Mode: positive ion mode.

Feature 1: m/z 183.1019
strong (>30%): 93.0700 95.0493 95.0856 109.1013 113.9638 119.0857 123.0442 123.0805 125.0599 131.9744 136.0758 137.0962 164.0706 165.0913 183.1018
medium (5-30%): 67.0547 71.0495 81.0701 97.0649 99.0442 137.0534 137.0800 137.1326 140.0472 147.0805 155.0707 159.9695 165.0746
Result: Likely formula C10H14O3 ([M+H]+, ion C10H15O3+). (p = 0.84). Retention time: 3.1 min.
Annotated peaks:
67.0547: C5H7+ loss of C5H8O3
71.0495: C4H7O+ loss of C6H8O2
81.0701: C6H9+ loss of C4H6O3
93.0700: C7H9+ loss of C3H6O3
95.0493: C6H7O+ loss of C4H8O2
95.0856: C7H11+ loss of C3H4O3
97.0649: C6H9O+ loss of C4H6O2
99.0442: C5H7O2+ loss of C5H8O
109.1013: C8H13+ loss of C2H2O3
119.0857: C9H11+ loss of CH2O2 + H2O
123.0442: C7H7O2+ loss of C3H8O
125.0599: C7H9O2+ loss of C3H6O
137.0962: C9H13O+ loss of CH2O2
140.0472: C7H8O3+•
147.0805: C10H11O+ loss of 2 H2O
155.0707: C8H11O3+ loss of C2H4
165.0913: C10H13O2+ loss of H2O
183.1018: precursor

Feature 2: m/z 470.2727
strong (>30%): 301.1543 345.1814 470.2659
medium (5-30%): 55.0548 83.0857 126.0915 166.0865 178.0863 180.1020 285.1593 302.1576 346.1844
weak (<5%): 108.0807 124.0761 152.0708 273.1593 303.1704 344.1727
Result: Fragments with one fitting formula: 83.0857 C6H11+, 55.0548 C4H7+. No formula scored well. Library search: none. Retention time: 3.1 min.

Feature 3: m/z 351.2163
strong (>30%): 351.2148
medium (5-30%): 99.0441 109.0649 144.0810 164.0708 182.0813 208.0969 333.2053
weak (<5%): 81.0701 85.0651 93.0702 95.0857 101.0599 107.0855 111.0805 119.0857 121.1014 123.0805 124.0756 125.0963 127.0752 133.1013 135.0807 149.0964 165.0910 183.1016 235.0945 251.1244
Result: The ion is C20H31O5+. This scan alone may not settle the call. (p = 0.98). Retention time: 3.1 min.
Annotated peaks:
81.0701: C6H9+
85.0651: C5H9O+
93.0702: C7H9+
95.0857: C7H11+
99.0441: C5H7O2+
101.0599: C5H9O2+
107.0855: C8H11+
109.0649: C7H9O+
111.0805: C7H11O+
119.0857: C9H11+
127.0752: C7H11O2+
135.0807: C9H11O+
149.0964: C10H13O+
165.0910: C10H13O2+ loss of C10H18O3
183.1016: C10H15O3+ loss of C10H16O2
333.2053: C20H29O4+ loss of H2O
351.2148: precursor

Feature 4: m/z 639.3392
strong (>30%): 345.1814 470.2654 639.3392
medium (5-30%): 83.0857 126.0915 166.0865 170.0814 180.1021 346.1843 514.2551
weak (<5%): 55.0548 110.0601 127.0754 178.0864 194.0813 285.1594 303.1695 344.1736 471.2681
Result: Likely formula C34H46N4O8 ([M+H]+, ion C34H47N4O8+). (p = 0.89). Retention time: 3.1 min.
Annotated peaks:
83.0857: C6H11+
126.0915: C7H12NO+
166.0865: C9H12NO2+
170.0814: C8H12NO3+
180.1021: C10H14NO2+
345.1814: C19H25N2O4+
470.2654: C26H36N3O5+ loss of C8H11NO3
514.2551: C27H36N3O7+ loss of C7H11NO
639.3392: precursor

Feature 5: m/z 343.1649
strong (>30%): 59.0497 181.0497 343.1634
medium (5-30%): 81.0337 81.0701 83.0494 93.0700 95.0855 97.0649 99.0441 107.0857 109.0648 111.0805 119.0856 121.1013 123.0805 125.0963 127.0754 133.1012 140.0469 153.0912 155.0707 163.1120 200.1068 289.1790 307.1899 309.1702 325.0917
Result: Tentative formulas, best first: C19H23N2O4+ (91% of fragment height). Top candidate: [M+H]+ of C19H22N2O4. If C19H23N2O4+: peaks explained: 200.1068 C13H14NO+, 181.0497 C9H9O4+, 163.1120 C11H15O+, 155.0707 C8H11O3+, 153.0912 C9H13O2+, 127.0754 C7H11O2+, 119.0856 C9H11+, 111.0805 C7H11O+, 109.0648 C7H9O+, 107.0857 C8H11+, 99.0441 C5H7O2+, 97.0649 C6H9O+, 95.0855 C7H11+, 93.0700 C7H9+, 83.0494 C5H7O+, 81.0701 C6H9+, 81.0337 C5H5O+, 59.0497 C3H7O+. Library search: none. Retention time: 3.1 min.

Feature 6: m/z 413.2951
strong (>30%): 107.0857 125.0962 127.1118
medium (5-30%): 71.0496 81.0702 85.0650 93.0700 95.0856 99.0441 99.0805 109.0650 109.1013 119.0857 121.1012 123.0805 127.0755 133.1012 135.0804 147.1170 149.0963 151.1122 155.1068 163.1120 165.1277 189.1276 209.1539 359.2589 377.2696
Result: Fragments with one fitting formula: 151.1122 C10H15O+, 147.1170 C11H15+, 119.0857 C9H11+, 109.1013 C8H13+, 107.0857 C8H11+, 95.0856 C7H11+, 93.0700 C7H9+, 81.0702 C6H9+, 71.0496 C4H7O+. No formula scored well. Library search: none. Retention time: 3.1 min.

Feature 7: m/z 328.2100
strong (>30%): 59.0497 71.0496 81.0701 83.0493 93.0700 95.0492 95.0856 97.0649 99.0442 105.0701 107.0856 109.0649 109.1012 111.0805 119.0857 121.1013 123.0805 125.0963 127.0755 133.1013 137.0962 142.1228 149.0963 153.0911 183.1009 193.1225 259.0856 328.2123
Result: Ion formula probably C17H30NO5+. This scan alone may not settle the call. (p = 0.80). Retention time: 3.1 min.
Annotated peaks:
59.0497: C3H7O+
71.0496: C4H7O+
81.0701: C6H9+
83.0493: C5H7O+
93.0700: C7H9+
95.0492: C6H7O+
95.0856: C7H11+
97.0649: C6H9O+
99.0442: C5H7O2+
105.0701: C8H9+
107.0856: C8H11+
109.0649: C7H9O+
109.1012: C8H13+
111.0805: C7H11O+
119.0857: C9H11+
127.0755: C7H11O2+
137.0962: C9H13O+ loss of C8H17NO4
142.1228: C8H16NO+ loss of C9H14O4
149.0963: C10H13O+ loss of C7H17NO4
153.0911: C9H13O2+ loss of C8H17NO3
183.1009: C10H15O3+ loss of C7H15NO2
193.1225: C12H17O2+ loss of C5H13NO3
328.2123: precursor

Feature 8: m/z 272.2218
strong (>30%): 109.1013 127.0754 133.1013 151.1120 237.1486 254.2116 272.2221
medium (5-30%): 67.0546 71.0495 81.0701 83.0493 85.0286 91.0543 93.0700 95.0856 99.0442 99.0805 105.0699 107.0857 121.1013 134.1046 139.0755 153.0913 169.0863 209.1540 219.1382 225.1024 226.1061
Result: Ion formula probably C15H30NO3+. (p = 0.81). Retention time: 3.1 min.
Annotated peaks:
67.0546: C5H7+
71.0495: C4H7O+
81.0701: C6H9+ loss of C9H21NO3
83.0493: C5H7O+ loss of C10H23NO2
85.0286: C4H5O2+ loss of C11H25NO
91.0543: C7H7+ loss of C8H23NO3
93.0700: C7H9+ loss of C8H21NO3
95.0856: C7H11+ loss of C8H19NO3
99.0442: C5H7O2+ loss of C10H23NO
99.0805: C6H11O+ loss of C9H19NO2
105.0699: C8H9+ loss of C7H21NO3
107.0857: C8H11+ loss of C7H19NO3
109.1013: C8H13+ loss of C7H17NO3
127.0754: C7H11O2+ loss of C8H19NO
139.0755: C8H11O2+ loss of C7H19NO
209.1540: C13H21O2+ loss of C2H9NO
254.2116: C15H28NO2+ loss of H2O
272.2221: precursor

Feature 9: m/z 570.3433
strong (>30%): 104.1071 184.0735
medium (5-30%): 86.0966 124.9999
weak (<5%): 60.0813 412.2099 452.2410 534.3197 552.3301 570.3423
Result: A weak lead: LPC 18:1;O3, C26H52NO10P, [M+H]+. (p = 0.95). Retention time: 3.1 min.
Annotated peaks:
60.0813: C3H10N+
86.0966: C5H12N+
104.1071: C5H14NO+
124.9999: C2H6O4P+
184.0735: C5H15NO4P+
412.2099: C17H35NO8P+ loss of C9H18O2
552.3301: C26H51NO9P+ loss of H2O
570.3423: precursor

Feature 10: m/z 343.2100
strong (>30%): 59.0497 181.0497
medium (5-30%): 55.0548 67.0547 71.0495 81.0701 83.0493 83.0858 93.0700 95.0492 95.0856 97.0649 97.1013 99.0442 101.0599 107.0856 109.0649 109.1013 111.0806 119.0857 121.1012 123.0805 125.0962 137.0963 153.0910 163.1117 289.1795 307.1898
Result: Likely formula C18H30O6 ([M+H]+, ion C18H31O6+). (p = 0.81). Retention time: 3.2 min.
Annotated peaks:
55.0548: C4H7+
59.0497: C3H7O+
67.0547: C5H7+
71.0495: C4H7O+
81.0701: C6H9+
83.0493: C5H7O+
83.0858: C6H11+
93.0700: C7H9+
95.0492: C6H7O+
95.0856: C7H11+
97.0649: C6H9O+
97.1013: C7H13+
99.0442: C5H7O2+
101.0599: C5H9O2+
107.0856: C8H11+
109.0649: C7H9O+
109.1013: C8H13+
111.0806: C7H11O+
119.0857: C9H11+
137.0963: C9H13O+
153.0910: C9H13O2+ loss of C9H18O4
163.1117: C11H15O+ loss of C7H16O5
181.0497: C9H9O4+ loss of C9H22O2
289.1795: C18H25O3+ loss of 3 H2O
307.1898: C18H27O4+ loss of 2 H2O

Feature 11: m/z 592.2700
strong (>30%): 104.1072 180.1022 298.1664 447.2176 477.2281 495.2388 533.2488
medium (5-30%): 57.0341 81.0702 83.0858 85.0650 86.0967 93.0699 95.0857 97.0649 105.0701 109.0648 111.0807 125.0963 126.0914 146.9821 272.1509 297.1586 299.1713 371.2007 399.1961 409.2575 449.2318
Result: Fragments with one fitting formula: 105.0701 C8H9+, 104.1072 C5H14NO+, 95.0857 C7H11+, 93.0699 C7H9+, 86.0967 C5H12N+, 83.0858 C6H11+, 81.0702 C6H9+, 57.0341 C3H5O+. Commonly read as 104.1072 (choline), 86.0967 (leucine or isoleucine immonium), though other structures fit. No formula scored well. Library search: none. Retention time: 3.2 min.

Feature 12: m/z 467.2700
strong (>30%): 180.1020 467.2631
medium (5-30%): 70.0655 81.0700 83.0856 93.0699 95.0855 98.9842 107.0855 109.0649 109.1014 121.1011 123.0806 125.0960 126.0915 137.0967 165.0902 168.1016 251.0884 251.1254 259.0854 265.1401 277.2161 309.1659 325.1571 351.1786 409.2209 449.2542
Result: Fragments with one fitting formula: 137.0967 C9H13O+, 109.1014 C8H13+, 107.0855 C8H11+, 95.0855 C7H11+, 93.0699 C7H9+, 83.0856 C6H11+, 81.0700 C6H9+, 70.0655 C4H8N+. No formula scored well. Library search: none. Retention time: 3.2 min.

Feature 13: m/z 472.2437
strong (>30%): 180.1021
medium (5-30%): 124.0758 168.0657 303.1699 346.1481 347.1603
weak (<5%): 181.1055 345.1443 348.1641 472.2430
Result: Likely formula C25H33N3O6 ([M+H]+, ion C25H34N3O6+). This scan alone may not settle the call. (p = 0.78). Retention time: 3.2 min.
Annotated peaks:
124.0758: C7H10NO+
168.0657: C8H10NO3+
180.1021: C10H14NO2+
303.1699: C17H23N2O3+ loss of C8H11NO3
347.1603: C18H23N2O5+ loss of C7H11NO
472.2430: precursor

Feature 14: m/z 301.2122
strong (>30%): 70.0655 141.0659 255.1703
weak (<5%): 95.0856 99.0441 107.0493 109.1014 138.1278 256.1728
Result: Likely formula C15H28N2O4 ([M+H]+, ion C15H29N2O4+). (p = 0.82). Retention time: 3.2 min.
Annotated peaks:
70.0655: C4H8N+
141.0659: C6H9N2O2+ loss of C9H20O2
255.1703: C13H23N2O3+ loss of C2H6O

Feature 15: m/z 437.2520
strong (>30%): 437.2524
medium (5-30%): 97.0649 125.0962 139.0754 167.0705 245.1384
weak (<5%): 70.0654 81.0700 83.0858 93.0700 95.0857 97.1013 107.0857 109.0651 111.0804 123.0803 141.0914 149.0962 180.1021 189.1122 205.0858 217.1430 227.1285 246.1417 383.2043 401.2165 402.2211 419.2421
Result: Ion formula probably C20H33N6O5+. This spectrum alone may not be enough to confirm it. (p = 0.54). Retention time: 3.2 min.
Annotated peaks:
70.0654: C4H8N+
81.0700: C6H9+
83.0858: C6H11+
93.0700: C7H9+
95.0857: C7H11+
97.0649: C6H9O+
97.1013: C7H13+
107.0857: C8H11+
109.0651: C7H9O+
111.0804: C7H11O+
139.0754: C8H11O2+
141.0914: C8H13O2+
149.0962: C10H13O+
167.0705: C9H11O3+
180.1021: C10H14NO2+
189.1122: C9H17O4+
205.0858: C12H13O3+
217.1430: C11H21O4+
383.2043: C16H27N6O5+ loss of C4H6
419.2421: C20H31N6O4+ loss of H2O
437.2524: precursor

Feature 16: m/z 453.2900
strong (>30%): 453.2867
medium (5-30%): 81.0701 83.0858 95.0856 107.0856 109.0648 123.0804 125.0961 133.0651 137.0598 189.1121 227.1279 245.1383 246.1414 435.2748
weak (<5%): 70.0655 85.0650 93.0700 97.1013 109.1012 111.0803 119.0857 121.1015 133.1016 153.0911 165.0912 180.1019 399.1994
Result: Fragments with one fitting formula: 119.0857 C9H11+, 109.1012 C8H13+, 107.0856 C8H11+, 97.1013 C7H13+, 95.0856 C7H11+, 93.0700 C7H9+, 83.0858 C6H11+, 81.0701 C6H9+, 70.0655 C4H8N+. Commonly read as 70.0655 (proline immonium), though other structures fit. No formula scored well. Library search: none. Retention time: 3.2 min.

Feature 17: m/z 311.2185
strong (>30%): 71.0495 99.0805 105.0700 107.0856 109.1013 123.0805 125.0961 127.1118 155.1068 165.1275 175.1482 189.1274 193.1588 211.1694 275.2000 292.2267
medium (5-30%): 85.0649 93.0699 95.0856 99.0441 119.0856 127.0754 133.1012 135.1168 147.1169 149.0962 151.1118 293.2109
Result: Fragments with one fitting formula: 109.1013 C8H13+, 107.0856 C8H11+, 105.0700 C8H9+, 95.0856 C7H11+, 93.0699 C7H9+, 71.0495 C4H7O+. No formula scored well. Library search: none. Retention time: 3.3 min.

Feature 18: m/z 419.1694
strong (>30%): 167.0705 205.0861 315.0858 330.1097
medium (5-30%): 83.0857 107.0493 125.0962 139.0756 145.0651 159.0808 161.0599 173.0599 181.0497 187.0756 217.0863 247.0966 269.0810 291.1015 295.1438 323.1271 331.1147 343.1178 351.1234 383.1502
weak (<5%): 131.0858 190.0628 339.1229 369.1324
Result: [M+H]+ of C22H26O8; probably syringaresinol, COc1cc(C2OCC3C(c4cc(OC)c(O)c(OC)c4)OCC23)cc(OC)c1O or a near isomer. (p = 0.78). Retention time: 3.3 min.
Annotated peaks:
83.0857: C6H11+
107.0493: C7H7O+
131.0858: C10H11+
139.0756: C8H11O2+
145.0651: C10H9O+
159.0808: C11H11O+
161.0599: C10H9O2+
167.0705: C9H11O3+
173.0599: C11H9O2+
181.0497: C9H9O4+
187.0756: C12H11O2+
205.0861: C12H13O3+
217.0863: C13H13O3+
247.0966: C14H15O4+ loss of C8H12O4
269.0810: C16H13O4+ loss of C6H14O4
291.1015: C19H15O3+ loss of C3H12O5
315.0858: C17H15O6+ loss of C5H12O2
323.1271: C20H19O4+ loss of C2H8O4
330.1097: C18H18O6+•
339.1229: C20H19O5+ loss of C2H8O3
343.1178: C19H19O6+ loss of C3H8O2
351.1234: C21H19O5+ loss of CH8O3
369.1324: C21H21O6+ loss of CH6O2
383.1502: C22H23O6+ loss of 2 H2O
Ranked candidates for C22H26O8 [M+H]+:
syringaresinol, COc1cc(C2OCC3C(c4cc(OC)c(O)c(OC)c4)OCC23)cc(OC)c1O (0.33)
not listed (0.67)

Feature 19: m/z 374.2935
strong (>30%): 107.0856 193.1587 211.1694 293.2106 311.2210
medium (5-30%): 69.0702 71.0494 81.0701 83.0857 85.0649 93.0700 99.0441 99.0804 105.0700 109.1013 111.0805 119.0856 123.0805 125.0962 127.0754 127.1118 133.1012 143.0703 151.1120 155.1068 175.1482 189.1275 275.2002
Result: Fragments with one fitting formula: 119.0856 C9H11+, 109.1013 C8H13+, 107.0856 C8H11+, 105.0700 C8H9+, 93.0700 C7H9+, 83.0857 C6H11+, 81.0701 C6H9+, 71.0494 C4H7O+, 69.0702 C5H9+. No formula scored well. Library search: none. Retention time: 3.3 min.

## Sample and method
Species: Homo sapiens
MS platform: Q Exactive
Extract: ethanol-water (9:1)
Material: feces
Method: C18 positive ESI, Q Exactive
Clinical group: healthy
Study: Amerindians UrbanizationGradient
